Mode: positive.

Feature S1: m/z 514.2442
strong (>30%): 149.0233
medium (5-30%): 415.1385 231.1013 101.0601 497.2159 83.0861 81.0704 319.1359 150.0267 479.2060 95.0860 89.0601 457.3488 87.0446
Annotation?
Formula candidates: C28H36NO8+ (80% of fragment height). Under C28H36NO8+: main product ions: 497.2159 C28H33O8+, 479.2060 C28H31O7+, 415.1385 C22H23O8+, 231.1013 C14H15O3+, 149.0233 C8H5O3+, 101.0601 C5H9O2+, 95.0860 C7H11+, 87.0446 C4H7O2+, 83.0861 C6H11+, 81.0704 C6H9+. It comes off at 5.7 min.

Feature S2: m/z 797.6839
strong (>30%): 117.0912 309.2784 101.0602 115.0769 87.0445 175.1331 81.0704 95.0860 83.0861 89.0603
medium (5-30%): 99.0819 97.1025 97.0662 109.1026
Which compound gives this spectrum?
Best ion formula, uncertain: C48H93O8+. It comes off at 7.2 min.
Annotated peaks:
- 309.2784 = C20H37O2+
- 175.1331 = C9H19O3+
- 117.0912 = C6H13O2+
- 101.0602 = C5H9O2+
- 95.0860 = C7H11+
- 87.0445 = C4H7O2+
- 83.0861 = C6H11+
- 81.0704 = C6H9+

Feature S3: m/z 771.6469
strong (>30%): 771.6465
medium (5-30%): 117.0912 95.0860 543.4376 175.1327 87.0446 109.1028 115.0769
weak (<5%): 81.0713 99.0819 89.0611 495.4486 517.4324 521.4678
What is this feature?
Ion C47H88NaO6+, likely [M+Na]+ of C47H88O6; structure open. It comes off at 7.4 min.

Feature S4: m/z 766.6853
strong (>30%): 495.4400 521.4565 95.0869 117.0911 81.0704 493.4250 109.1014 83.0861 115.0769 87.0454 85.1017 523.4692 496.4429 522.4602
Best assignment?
By mass alone: 117.0911 C6H13O2+, 109.1014 C8H13+, 85.1017 C6H13+, 83.0861 C6H11+, 81.0704 C6H9+. It comes off at 6.9 min.

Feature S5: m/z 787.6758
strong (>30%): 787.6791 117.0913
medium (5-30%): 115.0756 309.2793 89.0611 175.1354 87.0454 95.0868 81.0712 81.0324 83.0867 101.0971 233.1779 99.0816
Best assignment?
By mass alone: 117.0913 C6H13O2+, 115.0756 C6H11O2+. It comes off at 7.5 min.

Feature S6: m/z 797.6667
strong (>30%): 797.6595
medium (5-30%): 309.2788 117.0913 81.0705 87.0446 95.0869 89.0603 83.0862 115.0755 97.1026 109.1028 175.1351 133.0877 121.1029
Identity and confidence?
By mass alone: 117.0913 C6H13O2+, 115.0755 C6H11O2+, 89.0603 C4H9O2+, 87.0446 C4H7O2+, 83.0862 C6H11+, 81.0705 C6H9+. Possible markers: 89.0603 (polyethylene glycol unit). It comes off at 7.7 min.

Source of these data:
Organism or sample type: Homo sapiens
Instrument: Q Exactive
Preparation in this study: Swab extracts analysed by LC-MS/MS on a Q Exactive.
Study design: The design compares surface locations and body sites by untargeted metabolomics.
Material: skin swab
Project: MS Human habitat Group 3
Repository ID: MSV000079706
